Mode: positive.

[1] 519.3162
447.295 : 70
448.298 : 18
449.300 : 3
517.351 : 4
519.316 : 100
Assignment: Ion C24H48NaO10+, likely [M+Na]+ of C24H48O10; structure open. Another ion of the same compound would help confirm this. (p = 0.70). RT 307 s.

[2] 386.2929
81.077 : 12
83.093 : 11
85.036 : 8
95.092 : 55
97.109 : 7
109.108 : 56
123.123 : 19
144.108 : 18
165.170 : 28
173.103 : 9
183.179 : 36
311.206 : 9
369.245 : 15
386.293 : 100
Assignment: The ion is C21H40NO5+. This scan alone may not settle the call. Much of the strong signal is not assigned to this ion. RT 332 s.

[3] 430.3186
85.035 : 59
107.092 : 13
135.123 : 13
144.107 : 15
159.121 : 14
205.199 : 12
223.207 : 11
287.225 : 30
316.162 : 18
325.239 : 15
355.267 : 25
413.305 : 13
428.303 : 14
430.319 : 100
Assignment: Best ion formula, uncertain: C23H44NO6+. Much of the strong signal is not assigned to this ion. RT 327 s.

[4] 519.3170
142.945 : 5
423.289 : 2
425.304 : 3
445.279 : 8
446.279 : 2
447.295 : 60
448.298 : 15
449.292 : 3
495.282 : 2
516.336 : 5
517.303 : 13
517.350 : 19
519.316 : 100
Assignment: Best ion formula, uncertain: C24H48NaO10+. This scan alone may not settle the call. (p = 0.71). RT 319 s.
Possible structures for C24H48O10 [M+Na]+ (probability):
CC(O)COC(C)COC(C)COC(C)COC(C)COC(C)COC(C)COCCC(=O)O 0.14
something else 0.86

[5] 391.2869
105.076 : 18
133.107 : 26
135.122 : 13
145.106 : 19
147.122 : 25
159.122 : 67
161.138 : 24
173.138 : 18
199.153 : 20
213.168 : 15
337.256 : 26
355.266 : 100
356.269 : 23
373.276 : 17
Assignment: The ion is C24H39O4+. Much of the strong signal is not assigned to this ion. RT 310 s.

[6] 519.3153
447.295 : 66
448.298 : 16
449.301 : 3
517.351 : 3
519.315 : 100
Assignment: Ion C24H48NaO10+, likely [M+Na]+ of C24H48O10; structure open. Class: Carboxylic acids and derivatives. (p = 0.85). RT 309 s.
Possible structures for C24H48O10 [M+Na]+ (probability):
CC(O)COC(C)COC(C)COC(C)COC(C)COC(C)COC(C)COCCC(=O)O 0.22
CC(O)COC(C)COC(C)COC(C)COC(C)COC(C)COC(C)COC(C)C(=O)O (in silico) 0.04
CCCCCCCOCCOCCOCCOCCOCCOCCOCCOCCC(=O)O 0.03
CC(CO)OCC(C)OCC(C)OCC(C)OCC(C)OCC(C)OCC(C)OCCC(=O)O (in silico) 0.03
something else 0.68

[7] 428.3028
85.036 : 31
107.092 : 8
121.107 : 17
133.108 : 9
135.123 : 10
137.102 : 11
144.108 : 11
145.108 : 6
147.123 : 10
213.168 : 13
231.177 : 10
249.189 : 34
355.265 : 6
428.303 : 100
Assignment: Best ion formula, uncertain: C23H42NO6+. This scan alone may not settle the call. RT 309 s.

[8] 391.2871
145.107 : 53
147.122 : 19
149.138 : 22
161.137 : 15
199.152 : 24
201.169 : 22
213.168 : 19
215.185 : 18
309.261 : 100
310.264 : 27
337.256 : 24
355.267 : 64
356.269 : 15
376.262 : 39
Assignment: The ion is C24H39O4+. This scan alone may not settle the call. RT 349 s.

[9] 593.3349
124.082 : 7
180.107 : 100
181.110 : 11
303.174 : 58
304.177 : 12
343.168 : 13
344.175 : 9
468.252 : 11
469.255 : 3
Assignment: The ion is C33H45N4O6+. RT 328 s.

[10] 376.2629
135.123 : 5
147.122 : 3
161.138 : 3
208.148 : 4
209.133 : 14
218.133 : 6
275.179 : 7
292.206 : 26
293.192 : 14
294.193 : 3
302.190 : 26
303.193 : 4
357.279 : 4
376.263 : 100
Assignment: Tentatively CC(C)(C)C(=O)Nc1cc(NC(=O)C(C)(C)C)cc(NC(=O)C(C)(C)C)c1 (C21H33N3O3, [M+H]+). RT 343 s.

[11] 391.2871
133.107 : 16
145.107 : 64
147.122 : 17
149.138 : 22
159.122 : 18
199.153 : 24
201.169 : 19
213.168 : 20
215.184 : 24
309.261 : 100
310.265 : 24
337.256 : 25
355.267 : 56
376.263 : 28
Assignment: The ion is C24H39O4+. This scan alone may not settle the call. Much of the strong signal is not assigned to this ion. RT 350 s.

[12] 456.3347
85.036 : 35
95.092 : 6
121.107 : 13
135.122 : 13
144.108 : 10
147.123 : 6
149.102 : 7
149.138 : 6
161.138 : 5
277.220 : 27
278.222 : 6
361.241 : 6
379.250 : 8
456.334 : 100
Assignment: Best ion formula, uncertain: C25H46NO6+. RT 336 s.

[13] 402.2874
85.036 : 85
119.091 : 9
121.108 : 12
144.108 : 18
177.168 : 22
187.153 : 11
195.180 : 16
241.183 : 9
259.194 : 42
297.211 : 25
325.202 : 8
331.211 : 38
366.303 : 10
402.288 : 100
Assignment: The ion is C21H40NO6+. RT 294 s.

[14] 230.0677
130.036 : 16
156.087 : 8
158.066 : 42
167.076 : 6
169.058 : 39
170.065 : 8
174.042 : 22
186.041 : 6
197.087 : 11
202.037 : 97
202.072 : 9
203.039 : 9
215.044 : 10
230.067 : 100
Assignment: Mass differences fit C2H4 to 202.037. Ranked ion formulas (unconfirmed): C10H16NOS2+ (score 0.56, explains 82%). Top candidate: [M+H]+ of C10H15NOS2. Under C10H16NOS2+: fragment formulas: 202.072 C9H16NS2+, 202.037 C8H12NOS2+, 186.041 C8H12NS2+, 174.042 C7H12NS2+, 170.065 C8H12NOS+, 158.066 C7H12NOS+. RT 339 s.

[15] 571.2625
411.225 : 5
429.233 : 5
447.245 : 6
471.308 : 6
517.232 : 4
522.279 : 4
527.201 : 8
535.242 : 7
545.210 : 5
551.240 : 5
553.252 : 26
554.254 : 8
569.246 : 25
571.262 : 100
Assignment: Mass differences fit H2O to 553.252, 2 H2O to 535.242, 3 H2O to 517.232. Ranked ion formulas (unconfirmed): C28H45O8P2+ (score 0.76, explains 83%). Top candidate: [M+H]+ of C28H44O8P2. Under C28H45O8P2+: fragments: 553.252 C28H43O7P2+, 535.242 C28H41O6P2+, 527.201 C25H37O8P2+, 517.232 C28H39O5P2+, 411.225 C22H37O3P2+. RT 298 s.

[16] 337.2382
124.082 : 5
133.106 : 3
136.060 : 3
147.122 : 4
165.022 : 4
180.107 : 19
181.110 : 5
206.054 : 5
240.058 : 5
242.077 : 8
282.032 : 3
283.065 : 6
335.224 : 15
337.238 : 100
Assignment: Best ion formula, uncertain: C20H33O4+. This scan alone may not settle the call. RT 346 s.

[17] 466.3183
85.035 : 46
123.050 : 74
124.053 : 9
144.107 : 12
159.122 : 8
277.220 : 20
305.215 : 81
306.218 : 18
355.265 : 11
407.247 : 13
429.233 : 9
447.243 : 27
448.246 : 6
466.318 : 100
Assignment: The ion is C26H44NO6+. RT 317 s.

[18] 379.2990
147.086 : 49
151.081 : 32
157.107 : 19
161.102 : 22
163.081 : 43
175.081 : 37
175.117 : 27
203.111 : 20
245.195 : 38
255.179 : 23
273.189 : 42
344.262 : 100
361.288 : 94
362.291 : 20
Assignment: Best ion formula, uncertain: C22H39N2O3+. Much of the strong signal is not assigned to this ion. RT 304 s.

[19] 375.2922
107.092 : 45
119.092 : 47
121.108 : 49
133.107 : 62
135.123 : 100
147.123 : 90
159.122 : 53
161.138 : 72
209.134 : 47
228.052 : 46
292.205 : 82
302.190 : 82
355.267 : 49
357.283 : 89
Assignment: The ion is C24H39O3+. Much of the strong signal is not assigned to this ion. RT 342 s.

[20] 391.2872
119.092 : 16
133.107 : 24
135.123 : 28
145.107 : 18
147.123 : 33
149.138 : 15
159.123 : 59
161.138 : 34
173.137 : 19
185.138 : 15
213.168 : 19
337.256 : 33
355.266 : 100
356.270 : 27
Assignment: The ion is C24H39O4+. This scan alone may not settle the call. Much of the strong signal is not assigned to this ion. RT 303 s.

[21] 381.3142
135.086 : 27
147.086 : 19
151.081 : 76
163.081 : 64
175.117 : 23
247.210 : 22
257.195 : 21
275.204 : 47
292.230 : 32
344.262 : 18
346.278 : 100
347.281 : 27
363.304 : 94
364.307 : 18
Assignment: Best ion formula, uncertain: C22H41N2O3+. This scan alone may not settle the call. Much of the strong signal is not assigned to this ion. RT 320 s.

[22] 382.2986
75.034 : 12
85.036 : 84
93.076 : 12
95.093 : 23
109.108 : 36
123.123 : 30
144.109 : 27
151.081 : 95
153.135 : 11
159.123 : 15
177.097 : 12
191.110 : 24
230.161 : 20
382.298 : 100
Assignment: Best ion formula, uncertain: C22H40NO4+. This scan alone may not settle the call. Much of the strong signal is not assigned to this ion. RT 349 s.

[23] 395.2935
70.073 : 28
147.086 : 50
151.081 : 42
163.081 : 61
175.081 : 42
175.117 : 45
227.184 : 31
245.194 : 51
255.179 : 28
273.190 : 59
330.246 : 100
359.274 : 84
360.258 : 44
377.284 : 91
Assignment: The ion is C22H39N2O4+. This scan alone may not settle the call. Much of the strong signal is not assigned to this ion. RT 299 s.

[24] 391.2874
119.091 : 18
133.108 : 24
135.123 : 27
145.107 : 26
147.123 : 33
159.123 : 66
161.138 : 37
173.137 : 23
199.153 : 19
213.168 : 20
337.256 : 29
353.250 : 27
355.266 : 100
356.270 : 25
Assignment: Ion C24H39O4+, likely [M+H]+ of C24H38O4; structure open. Much of the strong signal is not assigned to this ion. RT 304 s.

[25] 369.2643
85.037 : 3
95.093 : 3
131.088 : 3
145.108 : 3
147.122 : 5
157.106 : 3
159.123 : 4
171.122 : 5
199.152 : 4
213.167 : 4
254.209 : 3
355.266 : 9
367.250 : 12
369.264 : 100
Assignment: The ion is C21H37O5+. Another ion of the same compound would help confirm this. RT 332 s.

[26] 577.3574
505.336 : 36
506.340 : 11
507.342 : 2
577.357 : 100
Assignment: Ion C27H54NaO11+, likely [M+Na]+ of C27H54O11; structure open. Class: Organooxygen compounds. Another ion of the same compound would help confirm this. (p = 0.88). RT 327 s.

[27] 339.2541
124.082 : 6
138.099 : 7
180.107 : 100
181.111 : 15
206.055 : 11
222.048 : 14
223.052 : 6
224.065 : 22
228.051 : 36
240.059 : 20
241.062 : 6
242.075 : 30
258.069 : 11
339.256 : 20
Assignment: Best ion formula, uncertain: C18H36NaO4+. Another ion of the same compound would help confirm this. Much of the strong signal is not assigned to this ion. RT 338 s.

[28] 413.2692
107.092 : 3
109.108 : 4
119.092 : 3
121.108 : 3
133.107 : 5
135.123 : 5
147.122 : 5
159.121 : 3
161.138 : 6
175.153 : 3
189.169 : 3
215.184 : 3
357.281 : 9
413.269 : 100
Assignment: Ion C24H38NaO4+, likely [M+Na]+ of C24H38O4; structure open. RT 350 s.

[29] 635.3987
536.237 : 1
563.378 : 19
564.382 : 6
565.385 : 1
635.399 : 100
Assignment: Ion C30H60NaO12+, likely [M+Na]+ of C30H60O12; structure open. Another ion of the same compound would help confirm this. (p = 0.77). RT 348 s.

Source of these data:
Organism or sample type: Mus musculus
MS platform: impact
Infection phase: post
Time: day 35 post-infection
Health: Chagas disease (infected)
Material: feces
Extract: 50% methanol
Latitude and longitude as deposited: 32.84 N, 117.26 W
Treatment: Trypanosoma cruzi infection (CL+Luc)
Method: LC-MS C18 positive ESI, maXis Impact
